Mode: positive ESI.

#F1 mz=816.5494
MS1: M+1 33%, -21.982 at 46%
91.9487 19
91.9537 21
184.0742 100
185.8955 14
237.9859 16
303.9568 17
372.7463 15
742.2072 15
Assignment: Best ion formula, uncertain: C47H79NO8P+. This scan alone may not settle the call. RT 475 s. Collision energy 27.5.

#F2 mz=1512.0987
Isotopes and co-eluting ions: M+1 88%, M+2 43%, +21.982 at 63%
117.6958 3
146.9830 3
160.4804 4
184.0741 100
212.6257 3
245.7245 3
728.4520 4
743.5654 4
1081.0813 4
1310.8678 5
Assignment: Likely the lipid PC 34:3 (C42H78NO8P, [2M+H]+). Another ion of the same compound would help confirm this. Estimated probability 0.88. RT 474 s. Collision energy 27.5.
Annotated peaks: 184.0741: C5H15NO4P+

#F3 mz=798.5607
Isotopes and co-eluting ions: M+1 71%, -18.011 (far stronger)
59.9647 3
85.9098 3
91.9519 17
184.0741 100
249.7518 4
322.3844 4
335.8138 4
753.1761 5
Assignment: Best ion formula, uncertain: C44H81NO9P+. Estimated probability 0.59. RT 478 s. Collision energy 27.5.
Annotated peaks: 184.0741: C5H15NO4P+

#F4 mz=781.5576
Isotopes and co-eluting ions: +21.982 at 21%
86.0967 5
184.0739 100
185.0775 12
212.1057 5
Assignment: Lipid PC 36:5 (C44H78NO8P, [M+H]+); chains and positions are not fixed. The selected precursor is its M+1 isotope peak. Estimated probability 0.93. RT 487 s. Collision energy 27.5.

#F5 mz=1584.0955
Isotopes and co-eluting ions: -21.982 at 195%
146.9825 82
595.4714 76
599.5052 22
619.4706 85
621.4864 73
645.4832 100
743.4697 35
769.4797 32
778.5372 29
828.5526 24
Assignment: Best ion formula, uncertain: C90H157N2O16P2+. Another ion of the same compound would help confirm this. Some main peaks are unassigned, so the spectrum may be mixed. RT 474 s. Collision energy 27.5.

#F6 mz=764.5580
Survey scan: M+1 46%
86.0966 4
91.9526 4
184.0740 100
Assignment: Likely the lipid PC O-36:6 (C44H78NO7P, [M+H]+). Estimated probability 0.72. RT 471 s. Collision energy 27.5.
Annotated peaks: 184.0740: C5H15NO4P+ | 86.0966: C5H12N+

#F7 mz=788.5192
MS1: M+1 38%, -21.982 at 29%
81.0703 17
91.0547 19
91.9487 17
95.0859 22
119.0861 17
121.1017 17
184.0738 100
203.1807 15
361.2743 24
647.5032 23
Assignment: Best ion formula, uncertain: C45H75NO8P+. Class: Glycerophospholipids. Estimated probability 0.85. RT 465 s. Collision energy 27.5.
Annotated peaks: 361.2743: C23H37O3+ | 203.1807: C15H23+ | 184.0738: C5H15NO4P+ | 121.1017: C9H13+ | 119.0861: C9H11+ | 95.0859: C7H11+ | 91.0547: C7H7+ | 81.0703: C6H9+

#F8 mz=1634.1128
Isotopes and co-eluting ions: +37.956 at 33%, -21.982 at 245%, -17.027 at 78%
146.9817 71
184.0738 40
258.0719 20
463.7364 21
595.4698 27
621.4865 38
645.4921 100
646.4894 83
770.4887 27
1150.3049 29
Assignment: Best ion formula, uncertain: C92H160N2NaO16P2+. Another ion of the same compound would help confirm this. Some main peaks are unassigned, so the spectrum may be mixed. RT 474 s. Collision energy 27.5.

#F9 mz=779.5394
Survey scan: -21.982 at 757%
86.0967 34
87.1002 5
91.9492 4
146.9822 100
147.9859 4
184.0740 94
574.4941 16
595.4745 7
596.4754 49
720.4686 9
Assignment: The ion is C42H78NNaO8P+. Class: Glycerophospholipids. The selected precursor is its M+1 isotope peak. Estimated probability 0.92. RT 488 s. Collision energy 27.5.

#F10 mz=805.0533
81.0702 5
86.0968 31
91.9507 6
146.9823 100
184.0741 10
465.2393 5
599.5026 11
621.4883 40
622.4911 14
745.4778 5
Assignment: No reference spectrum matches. Formula: undetermined. By mass alone: 86.0968 C5H12N+, 81.0702 C6H9+. The spectrum may be mixed. RT 485 s. Collision energy 27.5.

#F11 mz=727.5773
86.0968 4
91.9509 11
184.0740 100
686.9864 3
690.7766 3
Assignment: C41H80N2O6P+; most likely C41H79N2O6P as [M+H]+. No structure assigned. Class: Sphingolipids. Estimated probability 0.87. RT 469 s. Collision energy 27.5.
Annotated peaks: 184.0740: C5H15NO4P+ | 86.0968: C5H12N+

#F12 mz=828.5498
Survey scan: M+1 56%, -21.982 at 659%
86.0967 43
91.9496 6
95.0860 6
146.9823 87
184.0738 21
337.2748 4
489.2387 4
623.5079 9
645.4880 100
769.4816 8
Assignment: Best ion formula, uncertain: C46H80NNaO8P+. Estimated probability 0.63. RT 487 s. Collision energy 27.5.
Annotated peaks: 769.4816: C43H71NaO8P+ | 623.5079: C41H67O4+ | 146.9823: C2H5NaO4P+ | 95.0860: C7H11+ | 86.0967: C5H12N+

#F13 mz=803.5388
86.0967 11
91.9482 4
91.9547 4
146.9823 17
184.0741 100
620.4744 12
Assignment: The ion is C44H78NNaO8P+. Class: Glycerophospholipids. The selected precursor is its M+1 isotope peak. Estimated probability 0.91. The spectrum may be mixed. RT 480 s. Collision energy 27.5.

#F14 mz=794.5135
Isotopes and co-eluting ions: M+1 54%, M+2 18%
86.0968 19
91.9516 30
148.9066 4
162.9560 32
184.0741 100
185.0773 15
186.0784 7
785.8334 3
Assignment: A weak lead: PC 34:3, C42H78NO8P, [M+K]+. Another ion of the same compound would help confirm this. Estimated probability 0.65. RT 468 s. Collision energy 27.5.
Annotated peaks: 162.9560: C2H5KO4P+ | 86.0968: C5H12N+

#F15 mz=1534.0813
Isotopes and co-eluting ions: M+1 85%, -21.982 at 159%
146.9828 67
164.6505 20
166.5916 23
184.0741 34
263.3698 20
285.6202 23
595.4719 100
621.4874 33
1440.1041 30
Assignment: The ion is C84H156N2NaO16P2+. Another ion of the same compound would help confirm this. Some main peaks are unassigned, so the spectrum may be mixed. RT 474 s. Collision energy 27.5.

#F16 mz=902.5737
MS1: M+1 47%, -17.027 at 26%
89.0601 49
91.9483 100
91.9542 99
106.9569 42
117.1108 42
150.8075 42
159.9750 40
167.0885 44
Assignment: Best ion formula, uncertain: C47H85NO13P+. Another ion of the same compound would help confirm this. Some main peaks are unassigned, so the spectrum may be mixed. RT 484 s. Collision energy 27.5.

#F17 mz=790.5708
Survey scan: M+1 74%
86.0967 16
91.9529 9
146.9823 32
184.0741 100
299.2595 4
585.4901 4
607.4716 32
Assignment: A weak lead: PC O-38:7, C46H80NO7P, [M+H]+. Estimated probability 0.58. RT 478 s. Collision energy 27.5.
Annotated peaks: 585.4901: C38H65O4+ | 299.2595: C18H35O3+ | 184.0741: C5H15NO4P+ | 86.0967: C5H12N+

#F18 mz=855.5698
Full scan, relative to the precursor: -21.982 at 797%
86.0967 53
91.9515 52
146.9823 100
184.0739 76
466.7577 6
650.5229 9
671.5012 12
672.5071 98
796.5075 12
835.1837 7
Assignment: A weak lead: PC 40:7, C48H82NO8P, [M+Na]+. The selected precursor is its M+1 isotope peak. Estimated probability 0.66. RT 485 s. Collision energy 27.5.

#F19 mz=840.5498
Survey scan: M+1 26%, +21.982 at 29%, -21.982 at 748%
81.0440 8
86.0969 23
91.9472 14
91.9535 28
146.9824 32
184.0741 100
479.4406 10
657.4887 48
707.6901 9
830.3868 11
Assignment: Best ion formula, uncertain: C47H80NNaO8P+. Estimated probability 0.77. RT 472 s. Collision energy 27.5.
Annotated peaks: 146.9824: C2H5NaO4P+ | 86.0969: C5H12N+

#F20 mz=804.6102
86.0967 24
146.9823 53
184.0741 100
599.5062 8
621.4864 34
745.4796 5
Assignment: Best ion formula, uncertain: C44H87NO9P+. Class: Glycerophospholipids. This scan alone may not settle the call. Estimated probability 0.79. The spectrum may be mixed. RT 472 s. Collision energy 27.5.
Annotated peaks: 621.4864: C34H70O7P+ | 184.0741: C5H15NO4P+ | 86.0967: C5H12N+

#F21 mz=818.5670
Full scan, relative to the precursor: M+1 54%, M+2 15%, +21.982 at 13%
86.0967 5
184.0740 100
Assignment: C47H81NO8P+; most likely C47H80NO8P as [M+H]+. No structure assigned. Estimated probability 0.71. RT 471 s. Collision energy 27.5.
Annotated peaks: 184.0740: C5H15NO4P+ | 86.0967: C5H12N+

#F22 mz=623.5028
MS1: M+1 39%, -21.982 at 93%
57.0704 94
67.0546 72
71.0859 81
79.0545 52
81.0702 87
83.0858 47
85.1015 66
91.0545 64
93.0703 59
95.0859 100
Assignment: Best ion formula, uncertain: C41H67O4+. RT 491 s. Collision energy 27.5.
Annotated peaks: 95.0859: C7H11+ | 93.0703: C7H9+ | 91.0545: C7H7+ | 85.1015: C6H13+ | 83.0858: C6H11+ | 81.0702: C6H9+ | 79.0545: C6H7+ | 71.0859: C5H11+ | 67.0546: C5H7+ | 57.0704: C4H9+

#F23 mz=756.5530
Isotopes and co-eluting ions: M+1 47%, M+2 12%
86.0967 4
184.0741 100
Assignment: C42H79NO8P+; most likely C42H78NO8P as [M+H]+. No structure assigned. Class: Glycerophospholipids. Estimated probability 0.93. RT 480 s. Collision energy 27.5.
Annotated peaks: 184.0741: C5H15NO4P+

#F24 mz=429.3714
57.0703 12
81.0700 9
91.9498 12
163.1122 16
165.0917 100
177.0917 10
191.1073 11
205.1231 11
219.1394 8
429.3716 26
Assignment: Best ion formula, uncertain: C29H49O2+. Estimated probability 0.64. RT 475 s. Collision energy 27.5.
Annotated peaks: 429.3716: C29H49O2+ (precursor) | 219.1394: C14H19O2+ | 205.1231: C13H17O2+ | 191.1073: C12H15O2+ | 177.0917: C11H13O2+ | 165.0917: C10H13O2+ | 163.1122: C11H15O+ | 81.0700: C6H9+ | 57.0703: C4H9+
Structure candidates, most likely first: Cc1c(C)c2c(c(C)c1O)CCC(C)(C=CCC(C)CCCC(C)CCCC(C)C)O2 as [M+H]+: 0.13 | Cc1c(C)c2c(c(C)c1O)CCC(C)(CCCC(C)CCCC(C)CCCC(C)(C)O)O2 as [M+H-H2O]+: 0.07 | Tocopherylquinone, CC1=C(C)C(=O)C(CCC(C)(O)CCCC(C)CCCC(C)CCCC(C)C)=C(C)C1=O as [M+H-H2O]+: 0.04 | something else: 0.76

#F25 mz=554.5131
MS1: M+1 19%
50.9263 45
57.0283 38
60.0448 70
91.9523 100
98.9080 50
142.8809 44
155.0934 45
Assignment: Best ion formula, uncertain: C34H68NO4+. This scan alone may not settle the call. Some main peaks are unassigned, so the spectrum may be mixed. RT 475 s. Collision energy 27.5.

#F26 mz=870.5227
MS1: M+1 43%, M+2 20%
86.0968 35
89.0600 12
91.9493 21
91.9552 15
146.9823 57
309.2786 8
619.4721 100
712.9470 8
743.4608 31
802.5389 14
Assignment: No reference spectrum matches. Formula: undetermined. By mass alone: 89.0600 C4H9O2+, 86.0968 C5H12N+. Often a marker: 86.0968 (leucine or isoleucine immonium); isomers are possible. RT 472 s. Collision energy 27.5.

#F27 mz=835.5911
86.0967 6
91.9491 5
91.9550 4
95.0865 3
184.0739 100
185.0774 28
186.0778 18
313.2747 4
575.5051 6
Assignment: Best ion formula, uncertain: C47H84N2O8P+. The spectrum may be mixed. RT 488 s. Collision energy 27.5.
Annotated peaks: 184.0739: C5H15NO4P+ | 86.0967: C5H12N+

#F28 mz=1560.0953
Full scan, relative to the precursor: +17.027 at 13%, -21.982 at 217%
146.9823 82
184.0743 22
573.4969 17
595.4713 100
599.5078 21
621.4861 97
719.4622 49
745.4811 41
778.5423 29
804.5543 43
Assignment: Best ion formula, uncertain: C88H157N2O16P2+. Another ion of the same compound would help confirm this. Some main peaks are unassigned, so the spectrum may be mixed. RT 480 s. Collision energy 27.5.

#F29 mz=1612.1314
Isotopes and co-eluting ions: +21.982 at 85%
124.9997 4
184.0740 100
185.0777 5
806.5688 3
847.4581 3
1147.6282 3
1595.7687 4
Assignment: Likely the lipid PC 38:6 (C46H80NO8P, [2M+H]+). Another ion of the same compound would help confirm this. Estimated probability 0.79. RT 471 s. Collision energy 27.5.
Annotated peaks: 184.0740: C5H15NO4P+

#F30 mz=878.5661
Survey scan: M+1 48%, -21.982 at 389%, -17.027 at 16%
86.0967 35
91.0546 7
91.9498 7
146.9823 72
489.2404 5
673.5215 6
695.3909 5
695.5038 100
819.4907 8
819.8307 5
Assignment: C50H82NNaO8P+; most likely C50H82NO8P as [M+Na]+. No structure assigned. Class: Glycerophospholipids. Estimated probability 0.80. RT 491 s. Collision energy 27.5.
Annotated peaks: 819.4907: C47H73NaO8P+ | 146.9823: C2H5NaO4P+ | 91.0546: C7H7+ | 86.0967: C5H12N+

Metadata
Acquired on: Thermo Q Exactive Orbitrap
This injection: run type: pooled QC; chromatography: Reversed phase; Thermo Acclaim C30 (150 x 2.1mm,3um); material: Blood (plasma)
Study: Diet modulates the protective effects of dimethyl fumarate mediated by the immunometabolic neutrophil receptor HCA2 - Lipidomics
